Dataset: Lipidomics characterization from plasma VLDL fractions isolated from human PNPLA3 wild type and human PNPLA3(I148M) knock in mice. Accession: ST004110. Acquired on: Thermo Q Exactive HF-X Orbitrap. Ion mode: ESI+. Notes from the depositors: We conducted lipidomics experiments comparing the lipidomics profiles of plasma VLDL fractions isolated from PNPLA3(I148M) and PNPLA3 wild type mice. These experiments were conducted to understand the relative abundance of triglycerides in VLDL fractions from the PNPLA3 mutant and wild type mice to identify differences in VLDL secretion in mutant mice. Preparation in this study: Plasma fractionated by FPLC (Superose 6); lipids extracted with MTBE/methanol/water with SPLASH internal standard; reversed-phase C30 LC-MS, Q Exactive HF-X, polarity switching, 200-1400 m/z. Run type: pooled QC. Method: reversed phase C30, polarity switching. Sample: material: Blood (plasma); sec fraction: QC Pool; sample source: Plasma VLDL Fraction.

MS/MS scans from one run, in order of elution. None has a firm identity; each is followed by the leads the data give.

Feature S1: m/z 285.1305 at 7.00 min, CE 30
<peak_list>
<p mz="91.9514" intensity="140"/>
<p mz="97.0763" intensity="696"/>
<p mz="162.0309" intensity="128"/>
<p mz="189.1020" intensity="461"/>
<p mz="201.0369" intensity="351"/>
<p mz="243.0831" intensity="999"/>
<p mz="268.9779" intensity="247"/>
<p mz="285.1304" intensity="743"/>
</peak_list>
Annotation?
Losses from the precursor: C3H6 to 243.0831. Fragments with one fitting formula: 97.0763 C5H9N2+. Formula: undetermined. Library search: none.

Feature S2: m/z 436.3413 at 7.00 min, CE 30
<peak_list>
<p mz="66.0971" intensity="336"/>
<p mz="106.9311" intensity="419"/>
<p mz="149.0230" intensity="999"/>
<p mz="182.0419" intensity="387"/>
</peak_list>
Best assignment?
Best ion formula, uncertain: C26H46NO4+. Some main peaks are unassigned, so the spectrum may be mixed.

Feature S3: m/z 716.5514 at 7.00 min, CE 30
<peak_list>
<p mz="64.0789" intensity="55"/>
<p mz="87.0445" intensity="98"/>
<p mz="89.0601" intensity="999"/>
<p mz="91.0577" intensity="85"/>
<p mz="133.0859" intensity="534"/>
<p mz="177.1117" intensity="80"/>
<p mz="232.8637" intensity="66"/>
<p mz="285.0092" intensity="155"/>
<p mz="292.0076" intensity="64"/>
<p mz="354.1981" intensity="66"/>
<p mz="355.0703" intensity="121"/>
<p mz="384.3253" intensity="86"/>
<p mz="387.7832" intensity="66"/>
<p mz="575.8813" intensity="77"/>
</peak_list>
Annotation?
[M+NH4]+ of C36H74O12; a weak lead is CCCCCCCCCCCCCCOCCOCCOCCOCCOCCOCCOCCOCCOCCOCCOCCO or something close to it. The spectrum may be mixed.
Chance of each structure for C36H74O12 [M+NH4]+: CCCCCCCCCCCCCCOCCOCCOCCOCCOCCOCCOCCOCCOCCOCCOCCO (0.35); other (0.65)
Assigned peaks: 87.0445 = C4H7O2+; 89.0601 = C4H9O2+; 133.0859 = C6H13O3+; 177.1117 = C8H17O4+

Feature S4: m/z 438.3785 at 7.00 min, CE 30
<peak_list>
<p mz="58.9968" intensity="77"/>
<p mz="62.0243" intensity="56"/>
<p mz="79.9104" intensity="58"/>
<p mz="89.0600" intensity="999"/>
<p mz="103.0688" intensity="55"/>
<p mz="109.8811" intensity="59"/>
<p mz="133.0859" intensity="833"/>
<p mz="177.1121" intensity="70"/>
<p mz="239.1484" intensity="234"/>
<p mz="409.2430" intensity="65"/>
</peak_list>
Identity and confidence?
Ion C23H52NO6+, likely [M+NH4]+ of C23H48O6; structure open.
Chance of each structure for C23H48O6 [M+NH4]+: 2-[2-[2-[2-(2-tridecoxyethoxy)ethoxy]ethoxy]ethoxy]ethanol, CCCCCCCCCCCCCOCCOCCOCCOCCOCCO (0.13); CCCCCCCCCCCC(C)OCCOCCOCCOCCOCCO (in silico) (0.08); CCCCCCCC(CCCCC)OCCOCCOCCOCCOCCO (0.03); other (0.76)
Assigned peaks: 239.1484 = C10H23O6+ (C13H29N lost)

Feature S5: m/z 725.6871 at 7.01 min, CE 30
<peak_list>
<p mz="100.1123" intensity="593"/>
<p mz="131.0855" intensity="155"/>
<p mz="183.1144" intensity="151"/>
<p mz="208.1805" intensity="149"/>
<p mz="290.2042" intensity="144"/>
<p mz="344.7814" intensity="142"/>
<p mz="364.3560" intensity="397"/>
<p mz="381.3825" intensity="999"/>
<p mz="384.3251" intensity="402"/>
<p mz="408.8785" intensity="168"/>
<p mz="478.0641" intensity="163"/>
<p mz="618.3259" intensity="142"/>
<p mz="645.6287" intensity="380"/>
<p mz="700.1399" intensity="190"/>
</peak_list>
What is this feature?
Fragments with one fitting formula: 131.0855 C10H11+, 100.1123 C6H14N+. Formula: undetermined. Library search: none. The spectrum may be mixed.

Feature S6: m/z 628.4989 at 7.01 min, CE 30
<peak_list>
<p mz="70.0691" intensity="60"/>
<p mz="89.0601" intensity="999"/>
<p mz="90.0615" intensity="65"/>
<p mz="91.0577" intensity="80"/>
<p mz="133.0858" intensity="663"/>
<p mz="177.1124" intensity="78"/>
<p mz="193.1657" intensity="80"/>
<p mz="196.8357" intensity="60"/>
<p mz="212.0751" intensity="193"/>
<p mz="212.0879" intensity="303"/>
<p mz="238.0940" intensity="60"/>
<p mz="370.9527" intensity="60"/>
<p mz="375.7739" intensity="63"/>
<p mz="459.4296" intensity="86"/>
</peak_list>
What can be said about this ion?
Best ion formula, uncertain: C32H70NO10+. A better scan would help confirm this.
Chance of each structure for C32H66O10 [M+NH4]+: CCCCCCCCCCCCCCOCCOCCOCCOCCOCCOCCOCCOCCOCCO (0.24); CCCCCCCOCCOCCOCCOCCOCCOCCOCCOCCOCCOCCCCCCC (0.04); CCCCCCCCOCCOCCOCCOCCOCCOCCOCCOCCOCCOCCCCCC (0.03); other (0.69)
Assigned peaks: 89.0601 = C4H9O2+; 133.0858 = C6H13O3+; 177.1124 = C8H17O4+

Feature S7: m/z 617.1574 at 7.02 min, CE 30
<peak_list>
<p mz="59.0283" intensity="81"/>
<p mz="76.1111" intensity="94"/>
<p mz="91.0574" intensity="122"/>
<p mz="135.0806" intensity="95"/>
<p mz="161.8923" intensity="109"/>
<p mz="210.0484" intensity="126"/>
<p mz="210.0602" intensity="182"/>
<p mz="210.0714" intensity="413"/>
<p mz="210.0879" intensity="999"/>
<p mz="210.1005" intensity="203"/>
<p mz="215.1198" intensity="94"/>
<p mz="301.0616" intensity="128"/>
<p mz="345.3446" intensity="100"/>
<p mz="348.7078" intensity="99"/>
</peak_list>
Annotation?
Fragments with one fitting formula: 135.0806 C9H11O+. Formula: undetermined. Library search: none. The spectrum may be mixed.

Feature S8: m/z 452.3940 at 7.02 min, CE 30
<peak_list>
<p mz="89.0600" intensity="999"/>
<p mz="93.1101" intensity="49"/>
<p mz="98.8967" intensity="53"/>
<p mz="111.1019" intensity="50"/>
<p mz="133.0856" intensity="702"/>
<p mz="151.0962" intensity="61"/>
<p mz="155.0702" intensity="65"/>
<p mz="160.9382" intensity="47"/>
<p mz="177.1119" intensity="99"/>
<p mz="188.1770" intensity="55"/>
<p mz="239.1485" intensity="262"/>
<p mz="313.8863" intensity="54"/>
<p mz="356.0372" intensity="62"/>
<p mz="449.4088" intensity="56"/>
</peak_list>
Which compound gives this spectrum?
[M+NH4]+ of C24H50O6; a weak lead is CCCCCCCCCCCCCCOCCOCCOCCOCCOCCO or something close to it. Likely class: Organooxygen compounds.
Chance of each structure for C24H50O6 [M+NH4]+: CCCCCCCCCCCCCCOCCOCCOCCOCCOCCO (0.42); other (0.58)
Assigned peaks: 151.0962 = C6H15O4+; 155.0702 = C8H11O3+; 239.1485 = C10H23O6+

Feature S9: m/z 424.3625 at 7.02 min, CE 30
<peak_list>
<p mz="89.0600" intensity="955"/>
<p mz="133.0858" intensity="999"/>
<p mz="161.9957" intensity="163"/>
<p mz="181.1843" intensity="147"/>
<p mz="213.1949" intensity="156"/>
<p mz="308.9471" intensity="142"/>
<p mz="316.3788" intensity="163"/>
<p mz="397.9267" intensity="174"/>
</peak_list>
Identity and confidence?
[M+NH4]+ of C22H46O6; a weak lead is Laureth-5, CCCCCCCCCCCCOCCOCCOCCOCCOCCO or something close to it.
Chance of each structure for C22H46O6 [M+NH4]+: Laureth-5, CCCCCCCCCCCCOCCOCCOCCOCCOCCO (0.10); other (0.90)

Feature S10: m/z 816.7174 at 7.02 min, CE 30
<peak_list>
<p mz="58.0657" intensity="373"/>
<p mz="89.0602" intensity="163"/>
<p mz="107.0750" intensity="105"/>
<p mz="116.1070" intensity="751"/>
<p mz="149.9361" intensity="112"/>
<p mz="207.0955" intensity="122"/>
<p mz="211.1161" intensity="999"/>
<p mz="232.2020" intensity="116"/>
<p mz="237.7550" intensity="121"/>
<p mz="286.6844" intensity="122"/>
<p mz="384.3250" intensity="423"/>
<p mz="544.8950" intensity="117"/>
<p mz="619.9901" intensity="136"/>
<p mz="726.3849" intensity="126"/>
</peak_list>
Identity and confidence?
Fragments with one fitting formula: 116.1070 C6H14NO+, 89.0602 C4H9O2+. Formula: undetermined. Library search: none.

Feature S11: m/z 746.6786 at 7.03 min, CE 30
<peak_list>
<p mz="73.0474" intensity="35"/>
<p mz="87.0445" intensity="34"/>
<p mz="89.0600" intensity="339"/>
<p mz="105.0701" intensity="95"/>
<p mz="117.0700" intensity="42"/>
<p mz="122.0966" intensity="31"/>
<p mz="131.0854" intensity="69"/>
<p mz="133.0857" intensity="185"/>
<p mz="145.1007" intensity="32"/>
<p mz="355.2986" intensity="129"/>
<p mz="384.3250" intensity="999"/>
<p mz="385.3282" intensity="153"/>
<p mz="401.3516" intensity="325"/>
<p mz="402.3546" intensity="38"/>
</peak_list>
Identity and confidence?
Fragments with one fitting formula: 133.0857 C6H13O3+, 131.0854 C10H11+, 105.0701 C8H9+, 89.0600 C4H9O2+. Formula: undetermined. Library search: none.

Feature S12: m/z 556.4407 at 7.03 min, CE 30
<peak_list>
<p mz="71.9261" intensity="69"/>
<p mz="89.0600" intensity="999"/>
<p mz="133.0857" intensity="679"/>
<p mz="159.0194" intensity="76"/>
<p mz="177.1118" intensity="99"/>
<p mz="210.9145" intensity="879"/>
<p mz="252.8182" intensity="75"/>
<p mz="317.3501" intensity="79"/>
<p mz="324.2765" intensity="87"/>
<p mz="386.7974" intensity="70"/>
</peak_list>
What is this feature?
Ion C28H62NO9+, likely [M+NH4]+ of C28H58O9; structure open. The call may need more than this one scan.
Chance of each structure for C28H58O9 [M+NH4]+: Octaethylene glycol monododecyl ether, CCCCCCCCCCCCOCCOCCOCCOCCOCCOCCOCCOCCO (0.52); other (0.48)
Assigned peaks: 89.0600 = C4H9O2+; 133.0857 = C6H13O3+; 177.1118 = C8H17O4+

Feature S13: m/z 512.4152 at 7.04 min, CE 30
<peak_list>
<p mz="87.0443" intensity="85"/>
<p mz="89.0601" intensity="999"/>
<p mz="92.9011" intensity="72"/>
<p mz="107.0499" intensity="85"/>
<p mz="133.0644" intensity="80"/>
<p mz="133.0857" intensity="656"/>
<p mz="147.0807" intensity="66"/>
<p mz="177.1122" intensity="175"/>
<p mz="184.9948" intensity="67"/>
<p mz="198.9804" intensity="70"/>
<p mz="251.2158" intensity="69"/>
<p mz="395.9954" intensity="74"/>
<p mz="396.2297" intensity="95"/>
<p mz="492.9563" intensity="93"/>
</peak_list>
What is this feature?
[M+NH4]+ of C26H54O8; a weak lead is Dodecylheptaglycol, CCCCCCCCCCCCOCCOCCOCCOCCOCCOCCOCCO or something close to it.
Chance of each structure for C26H54O8 [M+NH4]+: Dodecylheptaglycol, CCCCCCCCCCCCOCCOCCOCCOCCOCCOCCOCCO (0.33); other (0.67)
Assigned peaks: 87.0443 = C4H7O2+; 89.0601 = C4H9O2+; 107.0499 = C7H7O+; 133.0644 = C9H9O+; 133.0857 = C6H13O3+; 147.0807 = C10H11O+; 177.1122 = C8H17O4+

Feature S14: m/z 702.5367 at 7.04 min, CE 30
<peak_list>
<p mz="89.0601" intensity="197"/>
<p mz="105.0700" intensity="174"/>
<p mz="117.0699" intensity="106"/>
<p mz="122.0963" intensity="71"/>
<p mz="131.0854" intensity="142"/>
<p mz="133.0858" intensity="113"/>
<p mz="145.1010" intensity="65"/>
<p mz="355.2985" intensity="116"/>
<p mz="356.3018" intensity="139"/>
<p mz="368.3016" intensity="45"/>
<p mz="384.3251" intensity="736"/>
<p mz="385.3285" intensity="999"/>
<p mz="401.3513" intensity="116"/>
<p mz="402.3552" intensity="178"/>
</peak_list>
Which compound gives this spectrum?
Best ion formula, uncertain: C35H76NO12+. The call may need more than this one scan. The spectrum may be mixed.

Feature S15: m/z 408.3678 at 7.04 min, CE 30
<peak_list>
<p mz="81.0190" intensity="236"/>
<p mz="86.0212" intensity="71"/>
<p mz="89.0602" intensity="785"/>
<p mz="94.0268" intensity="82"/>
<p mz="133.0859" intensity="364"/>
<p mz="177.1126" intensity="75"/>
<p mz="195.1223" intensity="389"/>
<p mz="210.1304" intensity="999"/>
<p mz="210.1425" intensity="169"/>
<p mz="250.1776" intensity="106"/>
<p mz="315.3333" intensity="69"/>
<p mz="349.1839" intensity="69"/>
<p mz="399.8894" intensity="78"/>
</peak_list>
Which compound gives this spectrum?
Best ion formula, uncertain: C22H50NO5+. The call may need more than this one scan.
Chance of each structure for C22H46O5 [M+NH4]+: 2-[2-[2-(2-tetradecoxyethoxy)ethoxy]ethoxy]ethanol, CCCCCCCCCCCCCCOCCOCCOCCOCCO (0.19); other (0.81)
Assigned peaks: 81.0190 = CH5O4+; 195.1223 = C8H19O5+

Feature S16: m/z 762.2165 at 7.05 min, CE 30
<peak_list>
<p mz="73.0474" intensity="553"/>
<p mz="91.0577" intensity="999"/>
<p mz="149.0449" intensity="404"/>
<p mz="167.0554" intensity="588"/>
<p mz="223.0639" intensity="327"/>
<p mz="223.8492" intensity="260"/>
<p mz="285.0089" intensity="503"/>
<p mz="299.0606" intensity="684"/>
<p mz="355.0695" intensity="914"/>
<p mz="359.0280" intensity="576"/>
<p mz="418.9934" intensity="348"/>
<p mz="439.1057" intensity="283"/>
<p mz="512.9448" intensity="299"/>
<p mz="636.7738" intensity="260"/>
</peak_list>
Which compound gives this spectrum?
Likely siloxane background ion. A better scan would help confirm this.

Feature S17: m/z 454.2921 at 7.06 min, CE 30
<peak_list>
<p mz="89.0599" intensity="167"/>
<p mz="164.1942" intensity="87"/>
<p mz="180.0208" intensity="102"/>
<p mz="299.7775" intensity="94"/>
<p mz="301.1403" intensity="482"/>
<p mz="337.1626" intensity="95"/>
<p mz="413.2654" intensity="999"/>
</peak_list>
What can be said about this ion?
Fragments with one fitting formula: 89.0599 C4H9O2+. Formula: undetermined. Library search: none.

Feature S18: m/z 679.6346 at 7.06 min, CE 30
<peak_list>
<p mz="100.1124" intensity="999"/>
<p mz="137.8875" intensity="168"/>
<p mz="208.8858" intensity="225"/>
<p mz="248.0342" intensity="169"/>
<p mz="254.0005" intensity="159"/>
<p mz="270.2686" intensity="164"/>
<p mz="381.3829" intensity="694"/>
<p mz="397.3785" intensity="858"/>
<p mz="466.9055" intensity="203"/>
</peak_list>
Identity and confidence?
Ion C42H83N2O4+, likely [M+H]+ of C42H82N2O4; structure open.
Assigned peaks: 100.1124 = C6H14N+; 397.3785 = C24H49N2O2+

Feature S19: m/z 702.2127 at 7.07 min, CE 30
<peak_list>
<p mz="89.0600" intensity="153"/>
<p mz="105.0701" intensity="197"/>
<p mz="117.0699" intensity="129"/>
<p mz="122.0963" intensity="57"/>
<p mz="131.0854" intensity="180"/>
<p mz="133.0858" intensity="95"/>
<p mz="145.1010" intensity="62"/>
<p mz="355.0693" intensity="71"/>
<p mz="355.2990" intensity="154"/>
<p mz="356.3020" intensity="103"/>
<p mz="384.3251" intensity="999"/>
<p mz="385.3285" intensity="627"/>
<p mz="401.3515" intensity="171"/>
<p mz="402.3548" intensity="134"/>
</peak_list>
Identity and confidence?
Fragments with one fitting formula: 145.1010 C11H13+, 133.0858 C6H13O3+, 131.0854 C10H11+, 122.0963 C8H12N+, 117.0699 C9H9+, 105.0701 C8H9+, 89.0600 C4H9O2+. Formula: undetermined. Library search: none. The spectrum may be mixed.

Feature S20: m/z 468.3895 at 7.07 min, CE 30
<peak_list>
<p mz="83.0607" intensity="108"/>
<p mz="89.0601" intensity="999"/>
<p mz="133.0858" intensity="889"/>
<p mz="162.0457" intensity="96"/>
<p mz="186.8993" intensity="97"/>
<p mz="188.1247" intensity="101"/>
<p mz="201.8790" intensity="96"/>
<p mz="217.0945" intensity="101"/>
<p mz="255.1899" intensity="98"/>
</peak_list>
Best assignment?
Ion C24H54NO7+, likely [M+NH4]+ of C24H50O7; structure open. A better scan would help confirm this.
Chance of each structure for C24H50O7 [M+NH4]+: Hexaethylene glycol monododecyl ether, CCCCCCCCCCCCOCCOCCOCCOCCOCCOCCO (0.37); other (0.63)

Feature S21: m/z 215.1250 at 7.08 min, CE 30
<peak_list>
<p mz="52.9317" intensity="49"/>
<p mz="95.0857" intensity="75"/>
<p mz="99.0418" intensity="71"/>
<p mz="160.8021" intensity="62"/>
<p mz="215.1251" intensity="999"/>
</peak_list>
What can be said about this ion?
Best ion formula, uncertain: C9H20NaO4+.
Assigned peaks: 95.0857 = C7H11+ (C2H9NaO4 lost); 99.0418 = C3H8NaO2+ (C6H12O2 lost); 215.1251 = C9H20NaO4+ (precursor)

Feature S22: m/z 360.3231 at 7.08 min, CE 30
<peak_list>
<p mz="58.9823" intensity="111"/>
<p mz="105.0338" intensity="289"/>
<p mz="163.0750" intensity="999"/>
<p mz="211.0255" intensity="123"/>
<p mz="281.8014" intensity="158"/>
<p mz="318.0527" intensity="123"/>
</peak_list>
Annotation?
Ion formula C22H43NNaO+; adduct and structure open. Another ion of the same compound would help confirm this. Some main peaks are unassigned, so the spectrum may be mixed. The spectrum may be mixed.

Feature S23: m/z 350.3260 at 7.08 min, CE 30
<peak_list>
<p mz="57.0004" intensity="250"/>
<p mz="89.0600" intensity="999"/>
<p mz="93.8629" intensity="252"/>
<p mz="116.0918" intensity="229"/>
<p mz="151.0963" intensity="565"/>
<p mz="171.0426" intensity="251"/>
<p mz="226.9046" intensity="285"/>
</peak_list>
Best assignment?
[M+NH4]+ of C19H40O4; a weak lead is 2-[2-(2-tridecoxyethoxy)ethoxy]ethanol, CCCCCCCCCCCCCOCCOCCOCCO or something close to it.
Chance of each structure for C19H40O4 [M+NH4]+: 2-[2-(2-tridecoxyethoxy)ethoxy]ethanol, CCCCCCCCCCCCCOCCOCCOCCO (0.60); other (0.40)
Assigned peaks: 151.0963 = C6H15O4+ (C13H29N lost)

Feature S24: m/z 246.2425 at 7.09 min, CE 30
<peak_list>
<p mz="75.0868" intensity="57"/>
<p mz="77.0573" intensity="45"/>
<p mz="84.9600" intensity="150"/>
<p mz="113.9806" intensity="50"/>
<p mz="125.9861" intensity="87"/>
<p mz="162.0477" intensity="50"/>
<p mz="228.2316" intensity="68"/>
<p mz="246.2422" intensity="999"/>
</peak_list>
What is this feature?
Best ion formula, uncertain: C14H32NO2+.

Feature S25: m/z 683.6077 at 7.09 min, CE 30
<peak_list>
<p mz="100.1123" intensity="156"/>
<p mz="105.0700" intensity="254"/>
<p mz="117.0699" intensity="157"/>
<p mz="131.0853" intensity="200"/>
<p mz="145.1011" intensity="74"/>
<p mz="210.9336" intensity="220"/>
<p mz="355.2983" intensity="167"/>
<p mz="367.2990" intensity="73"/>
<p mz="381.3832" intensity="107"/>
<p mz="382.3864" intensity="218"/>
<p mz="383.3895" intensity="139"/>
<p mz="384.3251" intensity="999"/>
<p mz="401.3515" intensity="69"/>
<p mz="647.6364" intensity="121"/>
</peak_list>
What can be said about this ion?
Fragments with one fitting formula: 145.1011 C11H13+, 131.0853 C10H11+, 117.0699 C9H9+, 105.0700 C8H9+, 100.1123 C6H14N+. Formula: undetermined. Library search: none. The spectrum may be mixed.

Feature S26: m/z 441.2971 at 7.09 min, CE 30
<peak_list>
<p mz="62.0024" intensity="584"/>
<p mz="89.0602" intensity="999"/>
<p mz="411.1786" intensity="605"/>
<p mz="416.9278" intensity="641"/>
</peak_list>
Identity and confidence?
Best ion formula, uncertain: C26H42NaO4+. Another ion of the same compound would help confirm this. Some main peaks are unassigned, so the spectrum may be mixed.

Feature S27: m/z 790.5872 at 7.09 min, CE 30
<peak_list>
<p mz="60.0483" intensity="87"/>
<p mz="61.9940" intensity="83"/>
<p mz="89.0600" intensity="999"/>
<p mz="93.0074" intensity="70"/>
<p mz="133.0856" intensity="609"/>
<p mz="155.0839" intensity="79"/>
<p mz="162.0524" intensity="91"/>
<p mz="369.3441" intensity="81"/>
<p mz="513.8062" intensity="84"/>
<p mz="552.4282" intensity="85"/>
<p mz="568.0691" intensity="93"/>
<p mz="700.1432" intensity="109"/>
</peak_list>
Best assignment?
Fragments with one fitting formula: 133.0856 C6H13O3+, 89.0600 C4H9O2+. Formula: undetermined. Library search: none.

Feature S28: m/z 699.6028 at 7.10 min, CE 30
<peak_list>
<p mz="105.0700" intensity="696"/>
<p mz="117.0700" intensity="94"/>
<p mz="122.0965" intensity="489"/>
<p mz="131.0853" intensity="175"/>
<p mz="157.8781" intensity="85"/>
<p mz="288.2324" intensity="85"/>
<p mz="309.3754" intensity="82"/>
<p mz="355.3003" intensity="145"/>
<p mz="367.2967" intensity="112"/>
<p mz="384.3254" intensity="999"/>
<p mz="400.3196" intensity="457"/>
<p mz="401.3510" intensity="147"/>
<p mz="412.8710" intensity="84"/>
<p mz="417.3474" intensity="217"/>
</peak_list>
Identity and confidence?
Best ion formula, uncertain: C44H79N2O4+.
Chance of each structure for C44H78N2O4 [M+H]+: CCCCCCC(O)CC=CCCCCCCCC(=O)NCc1cccc(CNC(=O)CCCCCCCCCCC(O)CCCCCC)c1 (in silico) (0.15); other (0.85)
Assigned peaks: 105.0700 = C8H9+; 117.0700 = C9H9+; 122.0965 = C8H12N+; 131.0853 = C10H11+; 288.2324 = C19H30NO+; 355.3003 = C25H39O+; 367.2967 = C21H39N2O3+; 384.3254 = C26H42NO+; 417.3474 = C26H45N2O2+

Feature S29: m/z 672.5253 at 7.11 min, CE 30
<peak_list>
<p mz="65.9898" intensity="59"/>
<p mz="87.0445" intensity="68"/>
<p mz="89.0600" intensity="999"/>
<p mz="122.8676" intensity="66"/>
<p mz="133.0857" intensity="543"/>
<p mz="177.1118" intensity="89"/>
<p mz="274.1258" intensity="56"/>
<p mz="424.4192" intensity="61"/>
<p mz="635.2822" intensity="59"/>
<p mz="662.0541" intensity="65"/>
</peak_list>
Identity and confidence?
Ion C34H74NO11+, likely [M+NH4]+ of C34H70O11; structure open. Likely class: Organooxygen compounds.
Chance of each structure for C34H70O11 [M+NH4]+: CCCCCCCCCCCCCCOCCOCCOCCOCCOCCOCCOCCOCCOCCOCCO (0.28); CCCCCCCCCCCCC(C)OCCOCCOCCOCCOCCOCCOCCOCCOCCOCCO (in silico) (0.05); other (0.67)
Assigned peaks: 87.0445 = C4H7O2+; 89.0600 = C4H9O2+; 133.0857 = C6H13O3+; 177.1118 = C8H17O4+
